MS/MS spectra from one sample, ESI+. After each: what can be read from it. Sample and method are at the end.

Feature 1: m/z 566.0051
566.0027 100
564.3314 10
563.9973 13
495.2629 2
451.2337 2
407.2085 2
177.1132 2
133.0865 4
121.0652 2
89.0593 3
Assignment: Small ions: 89.0593 C4H9O2+. Retention time: 408 s.

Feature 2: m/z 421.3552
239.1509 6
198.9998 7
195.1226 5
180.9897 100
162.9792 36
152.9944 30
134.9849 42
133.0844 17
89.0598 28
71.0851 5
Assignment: Ion formula probably C23H49O6+. Some main peaks are unassigned, so the spectrum may be mixed. Retention time: 448 s.

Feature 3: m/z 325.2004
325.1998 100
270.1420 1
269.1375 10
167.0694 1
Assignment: Tentatively dibutyl 2-butoxybutanedioate, CCCCOC(=O)CC(OCCCC)C(=O)OCCCC (C16H30O5, [M+Na]+). Another ion of the same compound would help confirm this. Retention time: 441 s.
Peak assignments: 269.1375 C12H22NaO5+ (loss of C4H8); 325.1998 C16H30NaO5+ precursor

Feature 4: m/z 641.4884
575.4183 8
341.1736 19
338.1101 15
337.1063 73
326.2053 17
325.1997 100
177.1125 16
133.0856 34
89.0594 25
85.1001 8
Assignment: C33H69O11+; most likely C33H68O11 as [M+H]+. No structure assigned. This scan alone may not settle the call. Retention time: 442 s.
Peak assignments: 85.1001 C6H13+; 89.0594 C4H9O2+; 133.0856 C6H13O3+; 177.1125 C8H17O4+; 325.1997 C18H29O5+; 575.4183 C31H59O9+ (loss of C2H10O2)
Chance of each structure for C33H68O11 [M+H]+: 27% C13-Alcohol-10-ethoxylate, CCCCCCCCCCCCCOCCOCCOCCOCCOCCOCCOCCOCCOCCOCCO; 73% other

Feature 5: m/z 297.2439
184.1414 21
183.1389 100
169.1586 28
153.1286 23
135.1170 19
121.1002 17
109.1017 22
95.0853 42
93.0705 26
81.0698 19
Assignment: Composition C18H33O3+; not identified further. This scan alone may not settle the call. Retention time: 421 s.
Peak assignments: 81.0698 C6H9+; 93.0705 C7H9+; 95.0853 C7H11+; 109.1017 C8H13+; 121.1002 C9H13+; 135.1170 C10H15+; 153.1286 C10H17O+; 169.1586 C11H21O+; 183.1389 C11H19O2+

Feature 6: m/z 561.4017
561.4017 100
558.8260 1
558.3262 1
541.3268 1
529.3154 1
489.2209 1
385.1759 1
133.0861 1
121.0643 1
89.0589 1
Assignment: Ion formula probably C28H58NaO9+. This scan alone may not settle the call. Retention time: 421 s.

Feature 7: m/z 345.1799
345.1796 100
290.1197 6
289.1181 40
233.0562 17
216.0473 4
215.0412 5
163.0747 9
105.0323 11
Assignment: C15H31NaO5P+; most likely C15H31O5P as [M+Na]+. No structure assigned. Class: Organic phosphonic acids and derivatives. Retention time: 384 s.
Peak assignments: 233.0562 C7H15NaO5P+; 289.1181 C11H23NaO5P+ (loss of C4H8); 345.1796 C15H31NaO5P+ precursor
Chance of each structure for C15H31O5P [M+Na]+: 46% butyl 3-dibutoxyphosphorylpropanoate, CCCCOC(=O)CCP(=O)(OCCCC)OCCCC; 7% butyl 2-dibutoxyphosphorylpropanoate, CCCCOC(=O)C(C)P(=O)(OCCCC)OCCCC; 47% other

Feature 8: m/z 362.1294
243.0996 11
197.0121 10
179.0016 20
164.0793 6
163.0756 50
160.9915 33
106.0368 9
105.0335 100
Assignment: Unknown. Retention time: 402 s.

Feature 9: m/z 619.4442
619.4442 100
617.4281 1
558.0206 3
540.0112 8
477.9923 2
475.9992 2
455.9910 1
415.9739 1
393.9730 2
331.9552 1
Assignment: Ion formula probably C31H64NaO10+. Another ion of the same compound would help confirm this. Retention time: 429 s.

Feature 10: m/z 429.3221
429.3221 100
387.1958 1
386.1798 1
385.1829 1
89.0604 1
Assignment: Composition C24H45O6+; not identified further. This scan alone may not settle the call. Retention time: 423 s.

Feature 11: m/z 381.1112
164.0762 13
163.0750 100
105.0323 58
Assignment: [M+K]+ of C20H22O5; a weak lead is Di(propylene glycol) dibenzoate, CC(COCC(C)OC(=O)c1ccccc1)OC(=O)c1ccccc1 or something close to it. Another ion of the same compound would help confirm this. Retention time: 394 s.
Peak assignments: 105.0323 C7H5O+; 163.0750 C10H11O2+

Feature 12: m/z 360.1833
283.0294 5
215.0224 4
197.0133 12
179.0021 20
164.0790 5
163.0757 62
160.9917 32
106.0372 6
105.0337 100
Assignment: Ion formula probably C20H26NO5+. Another ion of the same compound would help confirm this. Retention time: 405 s.
Peak assignments: 105.0337 C7H5O+; 163.0757 C10H11O2+

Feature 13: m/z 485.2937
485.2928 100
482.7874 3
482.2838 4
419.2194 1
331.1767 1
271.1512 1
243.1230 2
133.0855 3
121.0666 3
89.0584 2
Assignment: Small ions: 89.0584 C4H9O2+. Retention time: 417 s.

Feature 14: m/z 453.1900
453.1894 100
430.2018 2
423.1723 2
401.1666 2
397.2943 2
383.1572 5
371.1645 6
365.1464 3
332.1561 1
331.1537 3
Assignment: Ion formula probably C24H30NaO7+. This scan alone may not settle the call. Retention time: 397 s.

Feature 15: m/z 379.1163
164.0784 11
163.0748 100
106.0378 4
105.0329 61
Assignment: C20H20NaO6+; most likely C20H20O6 as [M+Na]+. No structure assigned. This scan alone may not settle the call. Retention time: 395 s.

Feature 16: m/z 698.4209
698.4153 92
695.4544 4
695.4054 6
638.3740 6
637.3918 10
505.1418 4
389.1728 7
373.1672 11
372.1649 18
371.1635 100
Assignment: Formula candidates: C33H65NO12P+ 0.11. Retention time: 396 s.

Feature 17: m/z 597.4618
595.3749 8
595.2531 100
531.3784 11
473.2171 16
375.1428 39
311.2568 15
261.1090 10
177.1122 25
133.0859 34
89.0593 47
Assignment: Ion formula probably C31H65O10+. This scan alone may not settle the call. Retention time: 450 s.

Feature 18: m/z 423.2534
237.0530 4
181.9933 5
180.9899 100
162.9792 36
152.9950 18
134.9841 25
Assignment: Tentatively dibutyl 2-dibutoxyphosphorylbutanedioate, CCCCOC(=O)CC(C(=O)OCCCC)P(=O)(OCCCC)OCCCC (C20H39O7P, [M+H]+). Retention time: 445 s.
Peak assignments: 134.9841 C3H4O4P+; 152.9950 C3H6O5P+; 162.9792 C4H4O5P+; 180.9899 C4H6O6P+; 237.0530 C8H14O6P+
Chance of each structure for C20H39O7P [M+H]+: 64% dibutyl 2-dibutoxyphosphorylbutanedioate, CCCCOC(=O)CC(C(=O)OCCCC)P(=O)(OCCCC)OCCCC; 36% other

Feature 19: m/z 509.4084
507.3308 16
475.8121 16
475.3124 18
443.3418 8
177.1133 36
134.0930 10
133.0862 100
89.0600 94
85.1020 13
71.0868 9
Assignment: Ion formula probably C27H57O8+. Retention time: 437 s.
Peak assignments: 71.0868 C5H11+; 85.1020 C6H13+; 443.3418 C25H47O6+ (loss of C2H10O2)
Chance of each structure for C27H56O8 [M+H]+: 20% CCCCCCCCCCCCCOCCOCCOCCOCCOCCOCCOCCO; 4% CC(C)CCCCCCCCCCOCCOCCOCCOCCOCCOCCOCCO; 76% other

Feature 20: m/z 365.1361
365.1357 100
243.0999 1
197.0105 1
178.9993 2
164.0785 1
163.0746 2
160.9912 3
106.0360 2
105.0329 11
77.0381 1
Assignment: Tentatively Di(propylene glycol) dibenzoate, CC(COCC(C)OC(=O)c1ccccc1)OC(=O)c1ccccc1 (C20H22O5, [M+Na]+). Retention time: 392 s.
Chance of each structure for C20H22O5 [M+Na]+: 54% Di(propylene glycol) dibenzoate, CC(COCC(C)OC(=O)c1ccccc1)OC(=O)c1ccccc1; 16% 2-(2-benzoyloxypropoxy)propyl benzoate, CC(COC(=O)c1ccccc1)OCC(C)OC(=O)c1ccccc1; 7% 2-(1-benzoyloxypropan-2-yloxy)propyl benzoate, CC(COC(=O)c1ccccc1)OC(C)COC(=O)c1ccccc1; 23% other

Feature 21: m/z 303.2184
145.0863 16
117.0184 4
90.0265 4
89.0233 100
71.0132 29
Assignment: Tentatively dibutyl 2-butoxybutanedioate, CCCCOC(=O)CC(OCCCC)C(=O)OCCCC (C16H30O5, [M+H]+). Retention time: 443 s.
Peak assignments: 71.0132 C3H3O2+; 89.0233 C3H5O3+; 117.0184 C4H5O4+; 145.0863 C7H13O3+
Chance of each structure for C16H30O5 [M+H]+: 59% dibutyl 2-butoxybutanedioate, CCCCOC(=O)CC(OCCCC)C(=O)OCCCC; 9% bis(2-methylpropyl) 2-(2-methylpropoxy)butanedioate, CC(C)COC(=O)CC(OCC(C)C)C(=O)OCC(C)C; 32% other

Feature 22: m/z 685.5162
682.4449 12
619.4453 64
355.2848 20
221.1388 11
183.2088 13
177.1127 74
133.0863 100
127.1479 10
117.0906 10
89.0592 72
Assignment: Ion formula probably C35H73O12+. Retention time: 441 s.
Peak assignments: 89.0592 C4H9O2+; 117.0906 C6H13O2+; 127.1479 C9H19+; 133.0863 C6H13O3+; 177.1127 C8H17O4+; 221.1388 C10H21O5+; 355.2848 C21H39O4+; 619.4453 C33H63O10+ (loss of C2H10O2)
Chance of each structure for C35H72O12 [M+H]+: 38% CCCCCCCCCCCCCOCCOCCOCCOCCOCCOCCOCCOCCOCCOCCOCCO; 3% CC(C)CCCCCCCCCCOCCOCCOCCOCCOCCOCCOCCOCCOCCOCCOCCO; 59% other

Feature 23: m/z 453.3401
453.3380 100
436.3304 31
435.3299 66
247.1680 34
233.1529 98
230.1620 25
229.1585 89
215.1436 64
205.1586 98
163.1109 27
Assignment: Composition C30H45O3+; not identified further. This scan alone may not settle the call. Retention time: 466 s.
Peak assignments: 163.1109 C11H15O+; 205.1586 C14H21O+; 215.1436 C15H19O+; 229.1585 C16H21O+; 233.1529 C15H21O2+; 247.1680 C16H23O2+; 435.3299 C30H43O2+ (loss of H2O); 453.3380 C30H45O3+ precursor

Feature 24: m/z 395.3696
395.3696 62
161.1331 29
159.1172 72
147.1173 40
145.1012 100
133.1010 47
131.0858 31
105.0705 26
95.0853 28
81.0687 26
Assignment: C29H47+; most likely C29H50O2 as [M+H-2H2O]+. No structure assigned. Retention time: 461 s.
Peak assignments: 81.0687 C6H9+; 95.0853 C7H11+; 105.0705 C8H9+; 131.0858 C10H11+; 133.1010 C10H13+; 145.1012 C11H13+; 147.1173 C11H15+; 159.1172 C12H15+; 161.1331 C12H17+; 395.3696 C29H47+ precursor

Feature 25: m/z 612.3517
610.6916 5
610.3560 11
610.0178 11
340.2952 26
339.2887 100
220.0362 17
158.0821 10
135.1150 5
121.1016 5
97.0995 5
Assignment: Ion formula probably C28H55NO11P+. Retention time: 381 s.
Peak assignments: 97.0995 C7H13+; 121.1016 C9H13+; 158.0821 C7H12NO3+; 220.0362 C7H11NO5P+; 339.2887 C21H39O3+

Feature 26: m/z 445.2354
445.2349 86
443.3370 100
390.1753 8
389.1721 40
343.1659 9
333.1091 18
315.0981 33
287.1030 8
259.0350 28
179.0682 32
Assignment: Ion formula probably C20H39NaO7P+. Retention time: 445 s.
Peak assignments: 179.0682 C8H12NaO3+; 259.0350 C8H13NaO6P+; 287.1030 C11H21NaO5P+; 315.0981 C12H21NaO6P+; 333.1091 C12H23NaO7P+; 389.1721 C16H31NaO7P+ (loss of C4H8); 445.2349 C20H39NaO7P+ precursor

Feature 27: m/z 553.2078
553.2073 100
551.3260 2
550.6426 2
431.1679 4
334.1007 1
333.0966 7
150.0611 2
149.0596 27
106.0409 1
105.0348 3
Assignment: C28H34NaO10+; most likely C28H34O10 as [M+Na]+. No structure assigned. Retention time: 398 s.
Peak assignments: 105.0348 C7H5O+; 149.0596 C9H9O2+; 553.2073 C28H34NaO10+ precursor
Chance of each structure for C28H34O10 [M+Na]+: 30% bis[2-(2-benzoyloxyethoxy)ethyl] hexanedioate, O=C(CCCCC(=O)OCCOCCOC(=O)c1ccccc1)OCCOCCOC(=O)c1ccccc1; 70% other

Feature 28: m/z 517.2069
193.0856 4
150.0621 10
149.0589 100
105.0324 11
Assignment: Ion formula probably C27H33O10+. Class: Benzene and substituted derivatives. This scan alone may not settle the call. Retention time: 382 s.
Peak assignments: 105.0324 C7H5O+; 149.0589 C9H9O2+; 193.0856 C11H13O3+
Chance of each structure for C27H32O10 [M+H]+: 12% O=C(CCCC(=O)OCCOCCOC(=O)c1ccccc1)OCCOCCOC(=O)c1ccccc1 (in silico); 3% CC(C)(C(=O)OCCOCCOC(=O)c1ccccc1)C(=O)OCCOCCOC(=O)c1ccccc1 (in silico); 85% other

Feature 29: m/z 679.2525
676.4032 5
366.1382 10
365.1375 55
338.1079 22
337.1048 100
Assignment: Formula candidates: C40H39O10+ 0.11. Retention time: 394 s.

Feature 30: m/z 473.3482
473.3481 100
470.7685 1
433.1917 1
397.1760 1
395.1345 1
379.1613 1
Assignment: Ion formula probably C24H50NaO7+. This scan alone may not settle the call. Retention time: 419 s.

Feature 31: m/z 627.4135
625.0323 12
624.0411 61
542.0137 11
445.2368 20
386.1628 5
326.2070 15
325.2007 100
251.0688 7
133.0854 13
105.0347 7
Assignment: Ion formula probably C32H60NaO10+. This scan alone may not settle the call. Retention time: 446 s.
Peak assignments: 105.0347 C7H5O+; 133.0854 C6H13O3+; 445.2368 C20H38NaO9+

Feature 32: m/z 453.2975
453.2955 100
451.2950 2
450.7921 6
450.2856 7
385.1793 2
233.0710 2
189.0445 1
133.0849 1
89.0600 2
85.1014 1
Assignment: Small ions: 89.0600 C4H9O2+, 85.1014 C6H13+. Retention time: 425 s.

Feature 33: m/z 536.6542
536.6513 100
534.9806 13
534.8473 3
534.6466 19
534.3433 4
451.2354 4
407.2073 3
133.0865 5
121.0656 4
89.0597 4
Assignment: Small ions: 89.0597 C4H9O2+. Retention time: 409 s.

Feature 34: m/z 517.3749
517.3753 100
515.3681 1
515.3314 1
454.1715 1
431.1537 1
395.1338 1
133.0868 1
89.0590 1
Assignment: Ion formula probably C26H54NaO8+. This scan alone may not settle the call. Retention time: 421 s.

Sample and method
Organism or sample type: Homo sapiens
Mass spectrometer: maXis
Preparation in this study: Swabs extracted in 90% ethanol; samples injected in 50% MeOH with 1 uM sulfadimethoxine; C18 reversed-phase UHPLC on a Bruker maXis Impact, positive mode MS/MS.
Material: vaginal swab
Method: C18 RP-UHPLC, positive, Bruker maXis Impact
Clinical group: pregnant
Treatment: before probiotic supplement
Study: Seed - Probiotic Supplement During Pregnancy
